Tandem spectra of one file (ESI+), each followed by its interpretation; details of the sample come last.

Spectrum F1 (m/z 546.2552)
266.1219 8
265.1184 100 C13H17N2O4+
248.0918 25
247.1078 13 C13H15N2O3+
147.0764 9 C5H11N2O3+
136.0757 8 C8H10NO+
130.0499 72 C5H8NO3+
129.0659 14 C5H9N2O2+
Call: [2M+NH4]+ of C13H16N2O4; best candidate, uncertain: Phenylacetylglutamine, NC(=O)CCC(NC(=O)Cc1ccccc1)C(=O)O. This ion alone may not settle the call. Confidence 0.59. Retention 106 s.

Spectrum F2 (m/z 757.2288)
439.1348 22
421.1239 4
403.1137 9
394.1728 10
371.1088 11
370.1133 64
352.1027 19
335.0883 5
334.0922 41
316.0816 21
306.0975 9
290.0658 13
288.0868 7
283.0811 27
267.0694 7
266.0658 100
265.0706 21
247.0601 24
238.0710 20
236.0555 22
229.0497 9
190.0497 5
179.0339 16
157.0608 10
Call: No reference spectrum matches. Candidate ion formulas, none certain: C32H41N2O19+ (score 0.17, explains 97%). Low-mass fragments fit 157.0608 C6H9N2O3+. Retention 123 s.

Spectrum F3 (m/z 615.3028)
615.3030 100 C31H43N4O9+ precursor
557.2330 3
556.2299 18 C28H34N3O9+ (loss of C3H9N)
538.2183 7 C28H32N3O8+ (loss of C3H11NO)
528.2346 4 C27H34N3O8+ (loss of C4H9NO)
484.1718 5 C24H26N3O8+
411.1920 7 C23H27N2O5+
399.1553 3 C21H23N2O6+
393.1810 4 C23H25N2O4+
369.1813 7 C21H25N2O4+
350.1565 4 C13H24N3O8+
341.1862 29 C20H25N2O3+
328.1191 3 C18H18NO5+
310.1076 21 C18H16NO4+
303.0976 9 C15H15N2O5+
300.1230 18 C17H18NO4+
292.1180 4 C15H18NO5+
291.1336 5 C15H19N2O4+
282.1126 25 C17H16NO3+
254.1179 3 C16H16NO2+
247.1299 3 C10H19N2O5+
229.1185 35 C10H17N2O4+
212.0918 17 C10H14NO4+
176.0707 4 C10H10NO2+
173.0558 14 C6H9N2O4+
147.0441 36 C9H7O2+
136.0758 16 C8H10NO+
107.0491 4 C7H7O+
Call: Tentative composition C31H43N4O9+. Confidence 0.88. Retention 129 s.

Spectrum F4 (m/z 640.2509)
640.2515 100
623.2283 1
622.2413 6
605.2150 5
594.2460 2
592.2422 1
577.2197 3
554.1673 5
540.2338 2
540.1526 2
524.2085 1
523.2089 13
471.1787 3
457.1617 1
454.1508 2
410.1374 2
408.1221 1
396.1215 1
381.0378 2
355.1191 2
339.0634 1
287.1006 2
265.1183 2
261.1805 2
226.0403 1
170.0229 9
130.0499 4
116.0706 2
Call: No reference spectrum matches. Candidate ion formulas, none certain: C32H38N3O11+ (score 0.28, explains 96%); C33H42N3O6S2+ (score 0.12, explains 100%). Precursor loses H2O to 622.2413, H2O + NH3 to 605.2150, CH2O2 to 594.2460. Low-mass fragments fit 130.0499 C5H8NO3+, 116.0706 C5H10NO2+. Retention 104 s.

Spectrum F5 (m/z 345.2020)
310.1650 51 C16H24NO5+ (loss of H2O + NH3)
292.1543 83 C16H22NO4+ (loss of 2 H2O + NH3)
275.1278 43
274.1438 71 C16H20NO3+ (loss of H9NO3)
257.1172 24
256.1333 18 C16H18NO2+ (loss of H11NO4)
249.1121 16 C14H17O4+ (loss of C2H12N2O2)
248.1281 23 C14H18NO3+ (loss of C2H11NO3)
247.1295 27 C10H19N2O5+ (loss of C6H10O)
246.1489 15 C15H20NO2+ (loss of CH9NO4)
229.1223 14 C15H17O2+
215.1070 17 C14H15O2+
201.1231 20 C9H17N2O3+
198.0761 69 C9H12NO4+
197.0963 11 C14H13O+
187.1119 8 C13H15O+
181.0496 20 C9H9O4+
180.0656 30 C9H10NO3+
170.0812 18 C8H12NO3+
154.0863 25 C8H12NO2+
152.0707 31 C8H10NO2+
139.0753 8 C8H11O2+
135.0806 7 C9H11O+
121.0648 100 C8H9O+
121.0284 9 C7H5O2+
116.0706 30 C5H10NO2+
111.0805 10 C7H11O+
107.0492 14 C7H7O+
Call: C16H29N2O6+; most likely C16H25NO6 as [M+NH4]+. No structure assigned. Confidence 0.85. Retention 100 s.

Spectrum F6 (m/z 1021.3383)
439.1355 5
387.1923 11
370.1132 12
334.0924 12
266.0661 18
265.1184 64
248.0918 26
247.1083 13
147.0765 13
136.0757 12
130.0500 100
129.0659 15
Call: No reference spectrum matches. No confident formula. Low-mass fragments fit 147.0765 C5H11N2O3+, 130.0500 C5H8NO3+, 129.0659 C5H9N2O2+. Retention 112 s.

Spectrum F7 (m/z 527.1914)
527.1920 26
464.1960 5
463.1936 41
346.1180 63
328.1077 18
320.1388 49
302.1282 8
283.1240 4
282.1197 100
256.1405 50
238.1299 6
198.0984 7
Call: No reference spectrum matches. No confident formula. Retention 84 s.

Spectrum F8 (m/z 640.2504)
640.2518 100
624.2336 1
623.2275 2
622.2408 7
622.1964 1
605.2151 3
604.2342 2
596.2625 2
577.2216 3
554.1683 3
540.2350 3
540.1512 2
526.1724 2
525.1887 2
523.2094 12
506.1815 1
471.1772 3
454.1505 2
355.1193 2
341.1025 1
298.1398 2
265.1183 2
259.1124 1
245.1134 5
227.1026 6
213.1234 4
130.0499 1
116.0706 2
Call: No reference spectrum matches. Candidate ion formulas, none certain: C29H42N3O11S+ (score 0.11, explains 100%). Precursor loses H2O to 622.2408, H2O + NH3 to 605.2151, CO2 to 596.2625. Low-mass fragments fit 130.0499 C5H8NO3+, 116.0706 C5H10NO2+. Retention 115 s.

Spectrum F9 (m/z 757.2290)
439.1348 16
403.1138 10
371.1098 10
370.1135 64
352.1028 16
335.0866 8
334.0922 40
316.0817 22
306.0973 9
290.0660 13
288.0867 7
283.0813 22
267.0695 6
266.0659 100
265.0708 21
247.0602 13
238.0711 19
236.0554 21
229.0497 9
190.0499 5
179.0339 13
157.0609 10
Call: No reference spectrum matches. Candidate ion formulas, none certain: C32H41N2O19+ (score 0.23, explains 100%). Low-mass fragments fit 157.0609 C6H9N2O3+. Retention 110 s.

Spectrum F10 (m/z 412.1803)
412.1825 89 C17H26N5O7+ precursor
394.1722 4 C17H24N5O6+ (loss of H2O)
311.1350 49 C13H19N4O5+
293.1244 26 C13H17N4O4+
276.1667 50 C10H22N5O4+
276.0979 15 C13H14N3O4+
251.1026 9 C12H15N2O4+
250.0940 6
249.0904 100 C15H11N3O+•
232.0639 26 C15H8N2O+•
186.0761 21 C8H12NO4+
175.1190 9 C6H15N4O2+
164.0931 61 C7H10N5+
160.0605 10 C6H10NO4+
115.0866 5 C5H11N2O+
Call: C17H26N5O7+; most likely C17H25N5O7 as [M+H]+. No structure assigned. Likely class: Carboxylic acids and derivatives. A better scan would help confirm this. Confidence 0.81. Retention 92 s.
Possible structures for C17H25N5O7 [M+H]+ (probability): Benarthin, CC(O)C(NC(=O)C(CCCNC(=N)N)NC(=O)c1cccc(O)c1O)C(=O)O 0.38; none of these 0.62

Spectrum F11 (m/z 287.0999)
287.1003 100 C13H16N2NaO4+ precursor
271.0770 2
270.1235 22
270.0738 23 C13H13NNaO4+ (loss of NH3)
269.1500 2
269.0903 2 C13H14N2NaO3+ (loss of H2O)
259.1444 1
242.1387 2
242.0787 4 C12H13NNaO3+ (loss of CH3NO)
241.0823 2
240.1232 3
227.1392 2
222.1131 2 C12H16NO3+ (loss of CNNaO)
210.1126 2 C11H16NO3+ (loss of C2NNaO)
194.1174 2 C11H16NO2+ (loss of C2NNaO2)
180.1021 2 C10H14NO2+
174.0873 2
169.0585 5 C5H10N2NaO3+
159.0417 2 C8H8NaO2+
158.1178 4
152.0321 6 C5H7NNaO3+
151.0479 4 C5H8N2NaO2+
147.0763 3 C5H11N2O3+
141.0911 3 C8H13O2+
130.0652 35 C9H8N+
129.0658 2 C5H9N2O2+
123.0805 3 C8H11O+
123.0529 10 C4H8N2NaO+
Call: [M+Na]+ of C13H16N2O4; best candidate, uncertain: Phenylacetylglutamine, NC(=O)CCC(NC(=O)Cc1ccccc1)C(=O)O. Confidence 0.61. Retention 116 s.
Possible structures for C13H16N2O4 [M+Na]+ (probability): Phenylacetylglutamine, NC(=O)CCC(NC(=O)Cc1ccccc1)C(=O)O 0.61; none of these 0.39

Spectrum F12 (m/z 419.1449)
401.1348 16 C20H21N2O7+ (loss of H2O)
383.1233 7 C20H19N2O6+ (loss of 2 H2O)
356.1331 4
355.1290 25 C19H19N2O5+ (loss of CH2O2 + H2O)
341.1140 5 C18H17N2O5+ (loss of C2H6O3)
338.1215 5
337.1183 31 C19H17N2O4+ (loss of CH6O4)
327.1340 9 C18H19N2O4+ (loss of C2H4O4)
319.1081 6 C19H15N2O3+
314.1219 5
313.1184 48 C17H17N2O4+
312.1419 5
311.1391 45 C18H19N2O3+
309.1236 23 C18H17N2O3+
304.1380 9
303.1341 100 C16H19N2O4+
285.1234 31 C16H17N2O3+
276.0872 7 C14H14NO5+
272.1352 6
261.1234 14 C14H17N2O3+
230.0813 16 C13H12NO3+
219.1339 15
201.1234 29 C9H17N2O3+
186.0914 14 C12H12NO+
178.0864 5 C10H12NO2+
160.0757 10 C10H10NO+
141.0182 7 C6H5O4+
117.0183 9 C4H5O4+
Call: C20H23N2O8+; most likely C20H22N2O8 as [M+H]+. No structure assigned. Confidence 0.84. Retention 93 s.

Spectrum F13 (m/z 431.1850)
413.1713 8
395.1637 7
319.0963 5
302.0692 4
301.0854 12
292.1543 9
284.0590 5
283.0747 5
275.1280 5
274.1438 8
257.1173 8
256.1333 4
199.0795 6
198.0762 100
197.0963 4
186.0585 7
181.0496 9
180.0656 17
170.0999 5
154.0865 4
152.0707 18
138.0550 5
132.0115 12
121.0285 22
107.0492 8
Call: Reads as calcium adduct ion (CaC18H34N3O4Cl+). Confidence 0.57. Retention 112 s.

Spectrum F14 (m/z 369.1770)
351.1668 9 C16H23N4O5+ (loss of H2O)
270.1087 6 C11H16N3O5+ (loss of C5H9NO)
254.1135 15 C11H16N3O4+
197.0921 59 C9H13N2O3+
173.0922 43 C7H13N2O3+
127.0866 6 C6H11N2O+
116.0707 100 C5H10NO2+
Call: Tentative composition C16H25N4O6+. Confidence 0.85. Retention 89 s.

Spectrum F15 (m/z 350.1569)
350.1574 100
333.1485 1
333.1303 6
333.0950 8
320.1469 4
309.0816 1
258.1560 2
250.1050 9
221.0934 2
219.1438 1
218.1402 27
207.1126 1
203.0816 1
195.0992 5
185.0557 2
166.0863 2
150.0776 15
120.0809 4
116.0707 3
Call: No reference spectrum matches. No confident formula. Precursor loses NH3 to 333.1303, CH2O to 320.1469. Low-mass fragments fit 120.0809 C8H10N+, 116.0707 C5H10NO2+. Retention 116 s.

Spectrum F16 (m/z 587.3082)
587.3078 100 C30H43N4O8+ precursor
551.2237 21
528.2338 22 C27H34N3O8+ (loss of C3H9N)
511.2271 11
510.2235 43 C27H32N3O7+ (loss of C3H11NO)
407.1811 10 C20H27N2O7+
403.2546 9 C18H35N4O6+
393.1818 13 C23H25N2O4+
389.1709 22 C20H25N2O6+
371.1610 7 C20H23N2O5+
369.2499 9
369.1818 10 C21H25N2O4+
342.1539 10
341.1856 35 C20H25N2O3+
341.1500 71 C19H21N2O4+
327.1343 12 C18H19N2O4+
310.1076 17 C18H16NO4+
300.1235 13 C17H18NO4+
282.1128 12 C17H16NO3+
277.1183 17 C14H17N2O4+
263.1390 18 C14H19N2O3+
213.1234 10 C10H17N2O3+
201.1234 11 C9H17N2O3+
184.0969 16 C9H14NO3+
176.0708 7 C10H10NO2+
147.0441 18 C9H7O2+
136.0757 10 C8H10NO+
116.0707 11 C5H10NO2+
Call: Tentative composition C30H43N4O8+. A better scan would help confirm this. Confidence 0.82. Retention 125 s.
Possible structures for C30H43N4O8 [M]+ (probability): Tyrobetaine, CC(NC(=O)C(NC(=O)C(Cc1ccc(O)cc1)NC(=O)C(Cc1ccc(O)cc1)[N+](C)(C)C)C(O)C(C)C)C(=O)O 0.30; none of these 0.70

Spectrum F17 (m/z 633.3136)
616.3063 24
615.3030 100 C31H43N4O9+ (loss of H2O)
556.2292 15 C28H34N3O9+ (loss of C3H11NO)
369.1811 4 C21H25N2O4+
341.1861 12 C20H25N2O3+
310.1075 12 C18H16NO4+
303.0975 4 C15H15N2O5+
300.1231 8 C17H18NO4+
282.1126 12 C17H16NO3+
229.1184 21 C10H17N2O4+
212.0918 8 C10H14NO4+
173.0558 7 C6H9N2O4+
147.0441 13 C9H7O2+
136.0757 5 C8H10NO+
Call: Tentative composition C31H45N4O10+. Confidence 0.70. Retention 128 s.

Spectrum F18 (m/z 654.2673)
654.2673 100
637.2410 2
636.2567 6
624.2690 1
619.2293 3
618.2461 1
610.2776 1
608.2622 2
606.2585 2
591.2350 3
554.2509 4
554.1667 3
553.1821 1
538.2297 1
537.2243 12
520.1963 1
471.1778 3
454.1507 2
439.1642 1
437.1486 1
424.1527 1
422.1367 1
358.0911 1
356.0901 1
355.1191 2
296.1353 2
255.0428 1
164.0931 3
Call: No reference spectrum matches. Candidate ion formulas, none certain: C33H40N3O11+ (score 0.25, explains 95%). Precursor loses NH3 to 637.2410, H2O to 636.2567, H2O + NH3 to 619.2293, CH2O2 to 608.2622. Retention 119 s.

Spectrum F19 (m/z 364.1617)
364.1616 28 C16H22N5O5+ precursor
199.0825 100 C7H11N4O3+
173.1033 59 C6H13N4O2+
Call: C16H22N5O5+; most likely C16H21N5O5 as [M+H]+. No structure assigned. Likely class: Carboxylic acids and derivatives. Confidence 0.88. Retention 117 s.

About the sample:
Species: Streptomyces sp.
Acquired on: Q Exactive
Run details: material: culture extract; extract: methanol; time: 14 days; medium: ISP-2 agar; method: C18 reversed phase, positive mode DDA, Q Exactive
Study: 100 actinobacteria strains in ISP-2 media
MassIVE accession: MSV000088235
